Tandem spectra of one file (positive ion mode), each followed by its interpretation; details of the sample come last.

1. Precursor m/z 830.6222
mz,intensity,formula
89.0568,36,
133.0880,163,
158.9626,36,
177.1070,35,
221.1473,57,
263.1184,43,
311.2934,999,C20H39O2+
312.2982,157,
830.6285,55,precursor
Assignment: Best ion formula, uncertain: C42H88NO14+. Another ion of the same compound would help confirm this. (p = 0.52). Retention time: 551 s.

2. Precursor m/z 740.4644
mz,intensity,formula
89.0597,390,C4H9O2+
133.0860,999,C6H13O3+
177.1122,574,C8H17O4+
221.1386,238,C10H21O5+
229.1563,251,C16H21O+
230.1140,562,
337.2236,187,C16H33O7+
365.2237,218,C28H29+
512.2817,252,
723.4366,250,C32H67O17+ (loss of NH3)
Assignment: [M+NH4]+ of C32H66O17; best candidate, uncertain: HO-PEG16-OH, OCCOCCOCCOCCOCCOCCOCCOCCOCCOCCOCCOCCOCCOCCOCCOCCO. (p = 0.62). Retention time: 210 s.
Structure candidates for C32H66O17 [M+NH4]+, most likely first: HO-PEG16-OH, OCCOCCOCCOCCOCCOCCOCCOCCOCCOCCOCCOCCOCCOCCOCCOCCO: 62%; not listed: 38%

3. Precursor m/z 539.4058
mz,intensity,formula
132.1017,364,C6H14NO2+
209.1326,191,C16H17+
213.1638,152,C16H21+
227.1428,165,C16H19O+
319.2413,339,C19H31N2O2+
337.2528,877,
338.2563,260,
468.3466,999,C30H46NO3+ (loss of H9NO3)
469.3519,379,
486.3555,162,C30H48NO4+ (loss of 2 H2O + NH3)
Assignment: Likely Leucocholic acid, CC(C)CC(NC(=O)CCC(C)C1CCC2C3C(O)CC4CC(O)CCC4(C)C3CC(O)C12C)C(=O)O or a close isomer (C30H51NO6, [M+NH4]+). Likely class: Steroids and steroid derivatives. (p = 0.83). Retention time: 330 s.
Structure candidates for C30H51NO6 [M+NH4]+, most likely first: Leucocholic acid, CC(C)CC(NC(=O)CCC(C)C1CCC2C3C(O)CC4CC(O)CCC4(C)C3CC(O)C12C)C(=O)O: 83%; not listed: 17%

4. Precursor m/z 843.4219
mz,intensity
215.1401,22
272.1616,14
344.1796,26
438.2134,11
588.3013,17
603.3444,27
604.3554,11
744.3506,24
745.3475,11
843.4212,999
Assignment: C38H60N8NaO12+; most likely C38H60N8O12 as [M+Na]+. No structure assigned. Another ion of the same compound would help confirm this. (p = 0.85). Retention time: 222 s.

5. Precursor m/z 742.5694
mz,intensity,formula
117.0903,16,
133.0878,76,
177.1169,37,
311.2952,999,C20H39O2+
311.3829,16,
312.2596,17,
312.2953,117,
Assignment: [M+NH4]+ of C38H76O12; a weak lead is CCCCCCCCCCCCCCCCCC(=O)OCCOCCOCCOCCOCCOCCOCCOCCOCCOCCO or something close to it. (p = 0.69). Retention time: 553 s.
Structure candidates for C38H76O12 [M+NH4]+, most likely first: CCCCCCCCCCCCCCCCCC(=O)OCCOCCOCCOCCOCCOCCOCCOCCOCCOCCO: 69%; not listed: 31%

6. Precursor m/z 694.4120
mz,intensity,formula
147.0772,72,C5H11N2O3+
169.1334,80,C9H17N2O+
197.1274,70,C10H17N2O2+
227.1758,140,C12H23N2O2+
244.1289,999,
245.1315,87,
255.1693,234,C13H23N2O3+
352.2227,94,
440.2460,85,
451.2891,59,
Assignment: C33H56N7O9+; most likely C33H55N7O9 as [M+H]+. No structure assigned. (p = 0.74). Retention time: 214 s.

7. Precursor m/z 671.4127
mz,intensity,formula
195.1140,94,C10H15N2O2+
244.1287,90,C10H18N3O4+
245.1282,136,C14H17N2O2+
263.1393,141,C14H19N2O3+
279.1702,102,C15H23N2O3+
342.1845,89,
360.1880,89,
376.2235,193,
473.2758,999,
474.2803,363,
Assignment: [M+H]+ of C35H54N6O7; a weak lead is CC(C)CC(NC(=O)C(Cc1ccccc1)NC(=O)C1CCCN1C(=O)C1CCCN1C(=O)C(NC(=O)C(N)C(C)C)C(C)C)C(=O)O or something close to it. (p = 0.56). Retention time: 243 s.
Structure candidates for C35H54N6O7 [M+H]+, most likely first: CC(C)CC(NC(=O)C(Cc1ccccc1)NC(=O)C1CCCN1C(=O)C1CCCN1C(=O)C(NC(=O)C(N)C(C)C)C(C)C)C(=O)O: 56%; CCC(C)C(NC(=O)C(Cc1ccccc1)NC(=O)C1CCCN1C(=O)C1CCCN1C(=O)C(NC(=O)C(N)C(C)C)C(C)C)C(=O)O (in silico): 5%; not listed: 39%

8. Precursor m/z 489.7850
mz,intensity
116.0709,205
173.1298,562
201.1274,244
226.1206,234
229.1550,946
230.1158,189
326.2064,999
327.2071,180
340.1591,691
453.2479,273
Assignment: Fragments with one fitting formula: 116.0709 C5H10NO2+. Retention time: 222 s.

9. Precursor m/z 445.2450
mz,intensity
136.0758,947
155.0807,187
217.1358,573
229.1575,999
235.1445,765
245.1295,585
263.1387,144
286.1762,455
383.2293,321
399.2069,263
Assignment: Formula candidates: C23H33N4O5+ 0.11. Retention time: 241 s.

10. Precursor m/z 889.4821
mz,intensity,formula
217.1324,112,C13H17N2O+
229.1563,303,
245.1288,144,
360.1917,74,
383.2266,999,
384.2300,217,
428.2169,74,
627.3476,277,
628.3515,88,
889.4808,229,precursor
Assignment: [M+H]+ of C46H64N8O10; a weak lead is CCC(C)C(NC(=O)C1CCCN1C(=O)CNC(=O)C1CCCN1C(=O)C(Cc1ccccc1)NC(=O)C1CCCN1C(=O)C(Cc1ccc(O)cc1)NC(=O)C(N)C(C)C)C(=O)O or something close to it. Likely class: Carboxylic acids and derivatives. (p = 0.51). Retention time: 240 s.
Structure candidates for C46H64N8O10 [M+H]+, most likely first: CCC(C)C(NC(=O)C1CCCN1C(=O)CNC(=O)C1CCCN1C(=O)C(Cc1ccccc1)NC(=O)C1CCCN1C(=O)C(Cc1ccc(O)cc1)NC(=O)C(N)C(C)C)C(=O)O: 38%; not listed: 62%

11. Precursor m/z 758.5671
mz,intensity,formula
133.0874,167,C6H13O3+
140.0701,51,
195.0029,75,
200.9576,66,
283.2631,999,C18H35O2+
284.2693,139,
327.2820,78,
342.8392,53,
352.1587,48,C14H26NO9+
701.3975,50,
Assignment: [M+NH4]+ of C38H76O13; a weak lead is CCCCCCCCCCCCCCCC(=O)OCCOCCOCCOCCOCCOCCOCCOCCOCCOCCOCCO or something close to it. (p = 0.69). Retention time: 506 s.
Structure candidates for C38H76O13 [M+NH4]+, most likely first: CCCCCCCCCCCCCCCC(=O)OCCOCCOCCOCCOCCOCCOCCOCCOCCOCCOCCO: 69%; not listed: 31%

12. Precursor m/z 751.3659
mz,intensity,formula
166.0868,228,C9H12NO2+
197.1291,237,C10H17N2O2+
233.1290,232,C13H17N2O2+
261.1247,556,
263.1390,999,C14H19N2O3+
326.1730,538,
360.1919,284,
489.2354,930,
490.2389,266,
751.3698,633,precursor
Assignment: Likely CC(C)C(NC(=O)C1CCCN1C(=O)C(N)Cc1ccc(O)cc1)C(=O)NC(CCC(=O)O)C(=O)N1CCCC1C(=O)NC(Cc1ccccc1)C(=O)O or a close isomer (C38H50N6O10, [M+H]+). (p = 0.77). Retention time: 217 s.
Structure candidates for C38H50N6O10 [M+H]+, most likely first: CC(C)C(NC(=O)C1CCCN1C(=O)C(N)Cc1ccc(O)cc1)C(=O)NC(CCC(=O)O)C(=O)N1CCCC1C(=O)NC(Cc1ccccc1)C(=O)O: 77%; not listed: 23%

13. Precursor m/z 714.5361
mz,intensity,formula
120.9608,43,
133.0874,164,C6H13O3+
158.9613,46,
164.0111,40,
283.2625,999,C18H35O2+
284.2684,164,
318.9937,38,
327.2963,45,
Assignment: Likely CCCCCCCCCCCCCCCC(=O)OCCOCCOCCOCCOCCOCCOCCOCCOCCOCCO or a close isomer (C36H72O12, [M+NH4]+). Likely class: Fatty Acyls. (p = 0.72). Retention time: 509 s.
Structure candidates for C36H72O12 [M+NH4]+, most likely first: CCCCCCCCCCCCCCCC(=O)OCCOCCOCCOCCOCCOCCOCCOCCOCCOCCO: 72%; not listed: 28%

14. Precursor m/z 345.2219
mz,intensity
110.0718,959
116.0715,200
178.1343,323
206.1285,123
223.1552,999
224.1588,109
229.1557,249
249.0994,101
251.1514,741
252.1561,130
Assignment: Probably not a sample metabolite as such: magnesium adduct ion, MgC13H34N2O5Na+. (p = 0.51). Retention time: 221 s.

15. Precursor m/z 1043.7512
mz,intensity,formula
468.3457,588,C30H46NO3+
469.3506,197,
486.3578,653,C30H48NO4+
487.3638,231,
504.3669,534,
505.3721,183,
522.3793,999,
523.3829,269,
524.3844,62,
1043.7386,46,precursor
Assignment: Composition C60H103N2O12+; not identified further. Likely class: Steroids and steroid derivatives. (p = 0.99). Retention time: 332 s.

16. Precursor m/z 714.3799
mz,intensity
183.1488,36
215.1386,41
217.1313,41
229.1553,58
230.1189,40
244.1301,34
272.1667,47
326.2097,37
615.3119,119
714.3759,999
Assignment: Unknown. Retention time: 222 s.

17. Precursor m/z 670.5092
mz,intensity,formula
133.0855,40,C6H13O3+
134.0884,38,
177.1104,40,C8H17O4+
215.0633,39,
283.2650,999,C18H35O2+
284.2660,129,
285.2772,37,
288.9202,39,
293.9807,34,
486.8598,34,
Assignment: [M+NH4]+ of C34H68O11; a weak lead is CCCCCCCCCCCCCCCC(=O)OCCOCCOCCOCCOCCOCCOCCOCCOCCO or something close to it. Likely class: Fatty Acyls. (p = 0.69). Retention time: 511 s.
Structure candidates for C34H68O11 [M+NH4]+, most likely first: CCCCCCCCCCCCCCCC(=O)OCCOCCOCCOCCOCCOCCOCCOCCOCCO: 69%; not listed: 31%

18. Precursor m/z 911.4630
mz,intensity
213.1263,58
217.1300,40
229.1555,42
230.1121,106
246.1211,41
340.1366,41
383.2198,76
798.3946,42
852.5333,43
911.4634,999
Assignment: [M+Na]+ of C46H64N8O10; a weak lead is CCC(C)C(NC(=O)C1CCCN1C(=O)CNC(=O)C1CCCN1C(=O)C(Cc1ccccc1)NC(=O)C1CCCN1C(=O)C(Cc1ccc(O)cc1)NC(=O)C(N)C(C)C)C(=O)O or something close to it. Another ion of the same compound would help confirm this. (p = 0.51). Retention time: 243 s.

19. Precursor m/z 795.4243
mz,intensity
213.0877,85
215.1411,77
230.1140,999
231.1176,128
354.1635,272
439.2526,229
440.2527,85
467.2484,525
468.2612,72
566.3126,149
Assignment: C36H59N8O12+; most likely C36H58N8O12 as [M+H]+. No structure assigned. (p = 0.76). Retention time: 221 s.
Structure candidates for C36H58N8O12 [M+H]+, most likely first: CCC(C)C(NC(=O)C(CCC(=O)O)NC(=O)C(CC(C)C)NC(=O)C1CCC(=O)N1)C(=O)NC(C(=O)N1CCCC1C(=O)NC(CC(N)=O)C(=O)O)C(C)C (in silico): 8%; CCC(C)C(NC(=O)C1CCC(=O)N1)C(=O)NC(CCC(=O)O)C(=O)NC(C(=O)NC(C(=O)N1CCCC1C(=O)NC(CC(N)=O)C(=O)O)C(C)C)C(C)CC (in silico): 3%; not listed: 89%

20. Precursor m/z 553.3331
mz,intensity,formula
98.0576,97,
155.0914,92,C6H11N4O+
181.0985,99,C9H13N2O2+
200.1378,356,
213.0893,123,
215.1383,211,C10H19N2O3+
226.1231,90,C15H16NO+
229.1546,999,C11H21N2O3+
326.2079,813,
327.2125,226,
Assignment: [M+H]+ of C26H44N6O7; a weak lead is CCC(C)C(NC(=O)C(N)CC(N)=O)C(=O)N1CCCC1C(=O)N1CCCC1C(=O)NC(CC(C)C)C(=O)O or something close to it. Likely class: Polypeptides. A better scan would help confirm this. (p = 0.51). Retention time: 217 s.
Structure candidates for C26H44N6O7 [M+H]+, most likely first: CCC(C)C(NC(=O)C(N)CC(N)=O)C(=O)N1CCCC1C(=O)N1CCCC1C(=O)NC(CC(C)C)C(=O)O: 29%; CCC(C)C(NC(=O)C1CCCN1C(=O)C1CCCN1C(=O)C(NC(=O)C(N)CC(N)=O)C(C)CC)C(=O)O (in silico): 4%; not listed: 67%

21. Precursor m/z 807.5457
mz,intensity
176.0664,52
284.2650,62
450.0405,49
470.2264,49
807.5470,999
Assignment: Composition C40H80NaO14+; not identified further. Another ion of the same compound would help confirm this. Retention time: 503 s.

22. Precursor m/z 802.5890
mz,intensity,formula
133.0874,100,C6H13O3+
134.0864,56,
283.2642,999,C18H35O2+
284.2655,138,
415.3266,47,
469.7872,54,
626.8221,45,
802.5891,60,precursor
Assignment: Likely CCCCCCCCCCCCCCCC(=O)OCCOCCOCCOCCOCCOCCOCCOCCOCCOCCOCCOCCO or a close isomer (C40H80O14, [M+NH4]+). Likely class: Fatty Acyls. (p = 0.70). Retention time: 506 s.
Structure candidates for C40H80O14 [M+NH4]+, most likely first: CCCCCCCCCCCCCCCC(=O)OCCOCCOCCOCCOCCOCCOCCOCCOCCOCCOCCOCCO: 70%; not listed: 30%

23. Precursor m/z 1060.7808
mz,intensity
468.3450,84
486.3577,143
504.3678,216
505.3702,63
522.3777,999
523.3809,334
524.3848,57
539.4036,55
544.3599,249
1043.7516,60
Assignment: Composition C60H106N3O12+; not identified further. Another ion of the same compound would help confirm this. Some main peaks are unassigned, so the spectrum may be mixed. Retention time: 330 s.

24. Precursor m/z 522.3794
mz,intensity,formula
132.1017,589,C6H14NO2+
199.1477,190,C15H19+
209.1320,343,C16H17+
213.1638,244,C16H21+
214.1443,284,C11H20NO3+
227.1435,317,C16H19O+
319.2420,496,
337.2524,999,
338.2559,249,
468.3463,597,C30H46NO3+ (loss of 3 H2O)
Assignment: Composition C30H52NO6+; not identified further. Likely class: Steroids and steroid derivatives. (p = 1.00). Retention time: 332 s.

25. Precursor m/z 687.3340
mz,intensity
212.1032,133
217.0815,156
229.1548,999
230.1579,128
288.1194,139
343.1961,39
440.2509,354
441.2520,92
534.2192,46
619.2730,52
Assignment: No annotation. Retention time: 230 s.

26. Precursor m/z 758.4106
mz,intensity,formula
217.1321,126,
227.1033,177,
245.1270,144,
268.1654,102,C13H22N3O3+
344.1815,999,
345.1849,204,
491.2498,62,
588.3022,345,
589.3019,130,
758.4067,100,precursor
Assignment: C37H56N7O10+; most likely C37H55N7O10 as [M+H]+. No structure assigned. Likely class: Carboxylic acids and derivatives. (p = 0.88). Retention time: 218 s.
Structure candidates for C37H55N7O10 [M+H]+, most likely first: CC(NC(=O)C(N)C(C)C)C(=O)N1CCCC1C(=O)NC(Cc1ccccc1)C(=O)N1CCCC1C(=O)NC(CCC(=O)O)C(=O)NC(C(=O)O)C(C)C (in silico): 22%; not listed: 78%

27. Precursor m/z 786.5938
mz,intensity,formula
87.0409,32,
133.0889,35,
176.0714,33,
177.1134,102,C8H17O4+
184.0712,28,
238.0594,28,
311.2939,999,C20H39O2+
312.2965,188,
313.2979,29,
Assignment: [M+NH4]+ of C40H80O13; a weak lead is CCCCCCCCCCCCCCCCCC(=O)OCCOCCOCCOCCOCCOCCOCCOCCOCCOCCOCCO or something close to it. Likely class: Fatty Acyls. (p = 0.66). Retention time: 551 s.
Structure candidates for C40H80O13 [M+NH4]+, most likely first: CCCCCCCCCCCCCCCCCC(=O)OCCOCCOCCOCCOCCOCCOCCOCCOCCOCCOCCO: 66%; not listed: 34%

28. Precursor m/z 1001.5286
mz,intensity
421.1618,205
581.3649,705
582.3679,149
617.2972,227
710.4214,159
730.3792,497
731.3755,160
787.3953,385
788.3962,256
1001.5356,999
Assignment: [M+H]+ of C47H72N10O14; a weak lead is CC(C)CC(NC(=O)C(NC(=O)C1CCCN1C(=O)C(CCC(=O)O)NC(=O)C(CCC(N)=O)NC(=O)C(N)Cc1ccc(O)cc1)C(C)C)C(=O)NCC(=O)N1CCCC1C(=O)NC(C(=O)O)C(C)C or something close to it. A better scan would help confirm this. (p = 0.51). Retention time: 213 s.
Structure candidates for C47H72N10O14 [M+H]+, most likely first: CC(C)CC(NC(=O)C(NC(=O)C1CCCN1C(=O)C(CCC(=O)O)NC(=O)C(CCC(N)=O)NC(=O)C(N)Cc1ccc(O)cc1)C(C)C)C(=O)NCC(=O)N1CCCC1C(=O)NC(C(=O)O)C(C)C: 31%; not listed: 69%

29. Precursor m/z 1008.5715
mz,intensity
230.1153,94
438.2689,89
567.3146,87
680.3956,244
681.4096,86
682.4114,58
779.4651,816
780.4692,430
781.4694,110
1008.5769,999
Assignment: [M+H]+ of C46H77N11O14; a weak lead is CCC(C)C(NC(=O)C(CCC(=O)O)NC(=O)C(CC(C)C)NC(=O)C(CCC(N)=O)NC(=O)C1CCCN1C(=O)C(N)C(C)C)C(=O)NC(C(=O)N1CCCC1C(=O)NC(CC(N)=O)C(=O)O)C(C)C or something close to it. (p = 0.60). Retention time: 213 s.
Structure candidates for C46H77N11O14 [M+H]+, most likely first: CCC(C)C(NC(=O)C(CCC(=O)O)NC(=O)C(CC(C)C)NC(=O)C(CCC(N)=O)NC(=O)C1CCCN1C(=O)C(N)C(C)C)C(=O)NC(C(=O)N1CCCC1C(=O)NC(CC(N)=O)C(=O)O)C(C)C: 60%; not listed: 40%

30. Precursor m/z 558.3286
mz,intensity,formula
126.0554,51,C6H8NO2+
167.1180,45,C9H15N2O+
171.1496,53,C9H19N2O+
195.1127,60,C10H15N2O2+
199.1431,68,C10H19N2O2+
229.1556,28,
263.1394,999,C14H19N2O3+
264.1415,134,
360.1906,650,
361.1954,160,
Assignment: Likely CC(C)C(N)C(=O)NC(C(=O)N1CCCC1C(=O)N1CCCC1C(=O)NC(Cc1ccccc1)C(=O)O)C(C)C or a close isomer (C29H43N5O6, [M+H]+). Likely class: Polypeptides. (p = 0.77). Retention time: 210 s.
Structure candidates for C29H43N5O6 [M+H]+, most likely first: CC(C)C(N)C(=O)NC(C(=O)N1CCCC1C(=O)N1CCCC1C(=O)NC(Cc1ccccc1)C(=O)O)C(C)C: 77%; not listed: 23%

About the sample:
Acquired on: maXis
Sample: treatment: Leucochoic acid; setting: bioreactor; time: 1 h
Study: Bile Acid Bioreactor Samples
MassIVE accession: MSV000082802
